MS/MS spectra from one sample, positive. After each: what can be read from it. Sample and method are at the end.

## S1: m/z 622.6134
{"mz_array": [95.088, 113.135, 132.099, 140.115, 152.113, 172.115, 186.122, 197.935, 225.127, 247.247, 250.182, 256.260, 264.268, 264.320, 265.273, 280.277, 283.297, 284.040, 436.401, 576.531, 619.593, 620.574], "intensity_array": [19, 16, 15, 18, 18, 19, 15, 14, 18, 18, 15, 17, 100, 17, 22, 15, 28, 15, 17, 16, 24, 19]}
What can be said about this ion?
Best ion formula, uncertain: C40H80NO3+. Much of the strong signal is not assigned to this ion. Observed at 12.8 min.

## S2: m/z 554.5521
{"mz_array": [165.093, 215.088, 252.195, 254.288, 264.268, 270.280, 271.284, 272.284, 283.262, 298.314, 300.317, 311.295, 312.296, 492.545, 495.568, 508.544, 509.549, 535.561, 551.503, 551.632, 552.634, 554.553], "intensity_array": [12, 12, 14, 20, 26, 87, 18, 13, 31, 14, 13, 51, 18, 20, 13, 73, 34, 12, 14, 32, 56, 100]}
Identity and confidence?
Best ion formula, uncertain: C35H72NO3+. Observed at 12.8 min.

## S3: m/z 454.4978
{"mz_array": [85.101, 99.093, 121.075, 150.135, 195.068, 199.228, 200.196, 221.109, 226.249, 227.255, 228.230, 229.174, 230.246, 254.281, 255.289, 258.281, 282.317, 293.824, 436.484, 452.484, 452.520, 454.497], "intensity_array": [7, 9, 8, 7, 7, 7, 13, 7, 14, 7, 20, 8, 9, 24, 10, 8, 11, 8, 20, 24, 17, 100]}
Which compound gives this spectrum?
Best ion formula, uncertain: C30H64NO+. Observed at 13.0 min.

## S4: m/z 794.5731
{"mz_array": [86.096, 107.051, 113.150, 116.084, 123.118, 184.073, 185.077, 227.200, 252.271, 494.566, 545.372, 605.547, 607.564, 646.510, 650.504, 653.545, 654.559, 733.525, 736.503, 790.538, 792.597, 792.645], "intensity_array": [11, 12, 10, 11, 14, 100, 21, 21, 10, 11, 13, 20, 18, 11, 16, 23, 16, 11, 12, 12, 13, 13], "ann": ["C5H12N+", "", "", "", "", "", "", "", "", "C34H72N+", "", "", "C39H75O4+ loss of C6H6NO4P", "", "", "", "C39H77NO4P+ loss of C6H4O4", "", "C42H73O8P+•", "", "", ""]}
Which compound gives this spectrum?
Best ion formula, uncertain: C45H81NO8P+. This scan alone may not settle the call. Estimated probability 0.77. Observed at 13.0 min.

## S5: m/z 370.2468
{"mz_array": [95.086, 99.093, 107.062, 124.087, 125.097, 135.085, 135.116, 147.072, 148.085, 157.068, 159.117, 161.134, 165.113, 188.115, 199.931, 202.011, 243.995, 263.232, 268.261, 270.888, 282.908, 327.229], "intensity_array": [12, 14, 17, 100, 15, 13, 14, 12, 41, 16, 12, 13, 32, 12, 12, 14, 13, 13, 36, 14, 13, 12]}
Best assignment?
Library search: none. Formula: undetermined. By mass alone: 159.117 C12H15+, 125.097 C8H13O+, 124.087 C6H10N3+, 95.086 C7H11+. Observed at 13.4 min.

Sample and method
Study organism: Homo sapiens
Mass spectrometer: maXis
Food sample: FF5
Material: fermented food
Data set: CF Sputum vs. Food
Tags: sputum
MassIVE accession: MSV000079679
